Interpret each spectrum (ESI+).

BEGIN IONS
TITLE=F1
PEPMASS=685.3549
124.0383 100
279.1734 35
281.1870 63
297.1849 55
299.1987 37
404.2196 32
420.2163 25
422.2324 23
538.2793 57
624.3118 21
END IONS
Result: No formula scored well. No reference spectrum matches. It comes off at 314 s.

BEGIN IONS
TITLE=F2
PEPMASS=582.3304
97.0644 7 C6H9O+
267.1737 8 C19H23O+
277.1567 11 C20H21O+
295.1681 100 C20H23O2+
296.1715 21
313.1779 58 C20H25O3+
314.1821 13
355.1873 6
373.1992 27 C22H29O5+
374.2016 5
END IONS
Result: Ion C30H48NO10+, likely [M+NH4]+ of C30H44O10; structure open. It comes off at 316 s.

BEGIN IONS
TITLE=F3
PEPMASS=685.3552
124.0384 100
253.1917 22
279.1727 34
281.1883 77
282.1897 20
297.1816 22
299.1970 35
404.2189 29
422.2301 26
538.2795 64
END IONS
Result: No formula scored well. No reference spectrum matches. It comes off at 316 s.

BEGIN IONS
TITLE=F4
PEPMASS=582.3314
97.0656 7 C6H9O+
267.1733 9 C19H23O+
277.1562 12 C20H21O+
295.1678 100 C20H23O2+
296.1714 21
313.1784 57 C20H25O3+
314.1810 12
337.1772 6
355.1880 9
373.1988 28 C22H29O5+
END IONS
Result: Ion C30H48NO10+, likely [M+NH4]+ of C30H44O10; structure open. It comes off at 317 s.

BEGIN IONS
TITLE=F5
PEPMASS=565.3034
97.0663 7 C6H9O+
161.0950 5 C11H13O+
183.1140 7
267.1728 13 C19H23O+
277.1562 13 C20H21O+
295.1677 100 C20H23O2+
296.1719 23
313.1767 48 C20H25O3+
314.1807 12
373.2010 18 C22H29O5+
END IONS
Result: Best ion formula, uncertain: C30H45O10+. Another ion of the same compound would help confirm this. It comes off at 318 s.

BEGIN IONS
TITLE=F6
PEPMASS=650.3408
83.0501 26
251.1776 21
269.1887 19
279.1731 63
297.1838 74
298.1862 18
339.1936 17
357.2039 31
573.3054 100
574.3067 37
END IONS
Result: Tentative formulas, best first: C30H52NO14+ 0.19. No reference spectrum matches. It comes off at 318 s.

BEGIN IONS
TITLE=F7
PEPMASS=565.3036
97.0645 9 C6H9O+
267.1708 10 C19H23O+
277.1575 16 C20H21O+
295.1672 100 C20H23O2+
296.1700 19
313.1765 40 C20H25O3+
314.1895 5
337.1803 7
373.1967 12 C22H29O5+
374.2065 5
END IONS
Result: Best ion formula, uncertain: C30H45O10+. Another ion of the same compound would help confirm this. It comes off at 319 s.

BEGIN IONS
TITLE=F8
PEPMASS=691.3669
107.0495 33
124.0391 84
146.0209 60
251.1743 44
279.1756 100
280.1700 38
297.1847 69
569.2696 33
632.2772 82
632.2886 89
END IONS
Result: Losses from the precursor: C3H9N to 632.2886. No formula scored well. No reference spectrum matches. It comes off at 319 s.

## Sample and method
Source given for the study: eudicotyledons
MS platform: Maxis II q-TOF
Preparation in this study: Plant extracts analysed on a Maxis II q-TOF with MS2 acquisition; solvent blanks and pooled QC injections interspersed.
Material: stem
Project: Various plant parts
